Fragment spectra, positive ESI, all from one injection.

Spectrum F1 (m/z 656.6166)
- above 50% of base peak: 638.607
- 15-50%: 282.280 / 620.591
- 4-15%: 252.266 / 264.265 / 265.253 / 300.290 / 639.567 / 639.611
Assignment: Tentatively the lipid Cer 40:0;O4 (C40H81NO5, [M+H]+). Eluted at 759 s.
Annotated peaks: 265.253: C18H33O+; 282.280: C18H36NO+; 300.290: C18H38NO2+; 638.607: C40H80NO4+ loss of H2O

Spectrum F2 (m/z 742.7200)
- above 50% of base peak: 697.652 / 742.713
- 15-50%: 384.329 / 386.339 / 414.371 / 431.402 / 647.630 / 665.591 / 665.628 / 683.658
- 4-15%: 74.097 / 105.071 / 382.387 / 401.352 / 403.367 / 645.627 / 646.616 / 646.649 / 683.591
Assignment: Tentative formulas, best first: C48H92N3O2+ 0.53. Under C48H92N3O2+: main product ions: 647.630 C45H79N2+, 646.649 C43H84NO2+, 645.627 C42H81N2O2+, 431.402 C28H51N2O+, 414.371 C28H48NO+, 403.367 C26H47N2O+, 401.352 C26H45N2O+, 386.339 C26H44NO+, 384.329 C26H42NO+, 105.071 C8H9+, 74.097 C4H12N+. Eluted at 786 s.

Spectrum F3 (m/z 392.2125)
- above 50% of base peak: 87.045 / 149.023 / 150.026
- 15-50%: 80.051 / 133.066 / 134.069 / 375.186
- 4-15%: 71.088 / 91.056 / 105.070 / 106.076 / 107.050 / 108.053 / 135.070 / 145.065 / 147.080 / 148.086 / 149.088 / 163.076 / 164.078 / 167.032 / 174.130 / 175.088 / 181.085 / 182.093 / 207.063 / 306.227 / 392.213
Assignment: Neutral losses: NH3 to 375.186. Fragments with one fitting formula: 105.070 C8H9+, 87.045 C4H7O2+, 80.051 C5H6N+. Eluted at 769 s.

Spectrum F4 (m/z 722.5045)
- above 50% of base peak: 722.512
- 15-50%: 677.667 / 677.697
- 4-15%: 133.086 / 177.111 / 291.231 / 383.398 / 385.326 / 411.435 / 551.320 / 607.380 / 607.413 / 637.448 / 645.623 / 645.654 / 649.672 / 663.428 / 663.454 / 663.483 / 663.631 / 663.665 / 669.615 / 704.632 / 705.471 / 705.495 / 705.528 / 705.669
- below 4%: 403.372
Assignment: Ion formula probably C37H72NO12+. The call may need more than this one scan. Eluted at 788 s.

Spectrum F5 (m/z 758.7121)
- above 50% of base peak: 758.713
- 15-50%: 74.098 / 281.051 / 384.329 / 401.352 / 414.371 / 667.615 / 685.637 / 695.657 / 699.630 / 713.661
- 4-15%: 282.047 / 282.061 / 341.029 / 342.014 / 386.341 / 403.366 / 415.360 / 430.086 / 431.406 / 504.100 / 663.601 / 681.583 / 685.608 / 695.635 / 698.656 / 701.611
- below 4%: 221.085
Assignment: Fragments with one fitting formula: 74.098 C4H12N+. Eluted at 784 s.

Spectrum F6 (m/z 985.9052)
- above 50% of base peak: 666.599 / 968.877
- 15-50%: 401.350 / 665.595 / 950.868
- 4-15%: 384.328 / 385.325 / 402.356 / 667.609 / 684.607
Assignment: Ion formula probably C59H122N2O6P+. Eluted at 781 s.
Annotated peaks: 384.328: C26H42NO+; 665.595: C37H82N2O5P+; 684.607: C41H83NO4P+; 950.868: C59H117NO5P+ loss of H2O + NH3; 968.877: C59H119NO6P+ loss of NH3

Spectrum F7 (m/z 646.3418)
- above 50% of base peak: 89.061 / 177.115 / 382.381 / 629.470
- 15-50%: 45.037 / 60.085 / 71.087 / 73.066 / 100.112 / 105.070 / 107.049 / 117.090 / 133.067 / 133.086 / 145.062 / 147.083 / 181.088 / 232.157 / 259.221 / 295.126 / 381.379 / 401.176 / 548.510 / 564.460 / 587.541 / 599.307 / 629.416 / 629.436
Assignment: Fragments with one fitting formula: 105.070 C8H9+, 100.112 C6H14N+, 89.061 C4H9O2+, 73.066 C4H9O+, 71.087 C5H11+. Often a marker: 89.061 (polyethylene glycol unit); isomers are possible. Eluted at 781 s.

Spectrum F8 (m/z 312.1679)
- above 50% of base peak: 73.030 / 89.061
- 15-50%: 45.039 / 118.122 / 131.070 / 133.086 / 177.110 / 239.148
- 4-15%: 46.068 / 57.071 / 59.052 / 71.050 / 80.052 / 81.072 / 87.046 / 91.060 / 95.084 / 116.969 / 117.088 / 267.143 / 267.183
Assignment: Fragments with one fitting formula: 118.122 C6H16NO+, 89.061 C4H9O2+, 73.030 C3H5O2+, 71.050 C4H7O+, 57.071 C4H9+. Often a marker: 89.061 (polyethylene glycol unit); isomers are possible. Eluted at 788 s.

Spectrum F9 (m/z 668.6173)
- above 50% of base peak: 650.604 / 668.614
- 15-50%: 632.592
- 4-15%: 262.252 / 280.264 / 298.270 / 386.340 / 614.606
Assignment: Likely formula C41H81NO5 ([M+H]+, ion C41H82NO5+). Eluted at 755 s.
Annotated peaks: 262.252: C18H32N+; 280.264: C18H34NO+; 614.606: C38H80NO4+ loss of C3H2O; 650.604: C41H80NO4+ loss of H2O; 668.614: C41H82NO5+ (precursor)

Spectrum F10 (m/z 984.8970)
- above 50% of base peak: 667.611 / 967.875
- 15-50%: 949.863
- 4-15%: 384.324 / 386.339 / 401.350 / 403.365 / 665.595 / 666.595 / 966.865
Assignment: Neutral losses: NH3 to 967.875, H2O + NH3 to 949.863. Eluted at 758 s.

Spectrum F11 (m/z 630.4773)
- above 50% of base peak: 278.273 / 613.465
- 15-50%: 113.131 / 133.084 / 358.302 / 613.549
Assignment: Ion formula probably C31H68NO11+. This scan alone may not settle the call. Eluted at 765 s.

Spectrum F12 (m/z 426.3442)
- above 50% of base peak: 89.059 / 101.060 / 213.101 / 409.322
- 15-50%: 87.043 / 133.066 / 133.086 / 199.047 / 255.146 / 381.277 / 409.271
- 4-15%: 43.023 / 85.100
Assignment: Fragments with one fitting formula: 89.059 C4H9O2+, 87.043 C4H7O2+, 85.100 C6H13+. Often a marker: 89.059 (polyethylene glycol unit); isomers are possible. Eluted at 785 s.

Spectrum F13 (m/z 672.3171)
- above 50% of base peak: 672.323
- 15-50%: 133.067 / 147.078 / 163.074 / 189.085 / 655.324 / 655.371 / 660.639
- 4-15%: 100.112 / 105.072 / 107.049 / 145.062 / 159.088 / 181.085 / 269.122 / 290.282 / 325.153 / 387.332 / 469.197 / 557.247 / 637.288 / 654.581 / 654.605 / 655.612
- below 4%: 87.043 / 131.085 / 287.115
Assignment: Fragments with one fitting formula: 100.112 C6H14N+, 87.043 C4H7O2+. Eluted at 765 s.

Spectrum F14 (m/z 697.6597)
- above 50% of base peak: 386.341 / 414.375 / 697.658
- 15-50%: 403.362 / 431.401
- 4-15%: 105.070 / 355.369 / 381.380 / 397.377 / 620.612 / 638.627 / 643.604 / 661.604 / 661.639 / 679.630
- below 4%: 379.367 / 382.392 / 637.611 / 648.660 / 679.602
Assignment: Likely formula C46H84N2O2 ([M+H]+, ion C46H85N2O2+). Eluted at 787 s.
Chance of each structure for C46H84N2O2 [M+H]+: CCCCCCCCCCCCCCCCCCCC(=O)NCc1cccc(CNC(=O)CCCCCCCCCCCCCCCCC)c1 (in silico) (16%); none of these (84%)
Annotated peaks: 105.070: C8H9+; 355.369: C22H47N2O+; 379.367: C24H47N2O+; 386.341: C26H44NO+; 397.377: C24H49N2O2+; 414.375: C28H48NO+; 431.401: C28H51N2O+; 620.612: C44H78N+ loss of C2H7NO2; 638.627: C44H80NO+ loss of C2H5NO; 661.639: C46H81N2+ loss of 2 H2O; 697.658: C46H85N2O2+ (precursor)

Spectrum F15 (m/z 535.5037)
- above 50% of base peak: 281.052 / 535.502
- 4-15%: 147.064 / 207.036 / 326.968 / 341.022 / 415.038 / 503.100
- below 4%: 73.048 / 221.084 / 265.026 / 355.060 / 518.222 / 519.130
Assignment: Reads as siloxane background ion. Eluted at 753 s.

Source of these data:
Source given for the study: unidentified soil organisms
Instrument: TripleTOF 5600
Material: soil
Method: positive mode, TripleTOF 5600
Study: Nitrogen deposition soil samples
Repository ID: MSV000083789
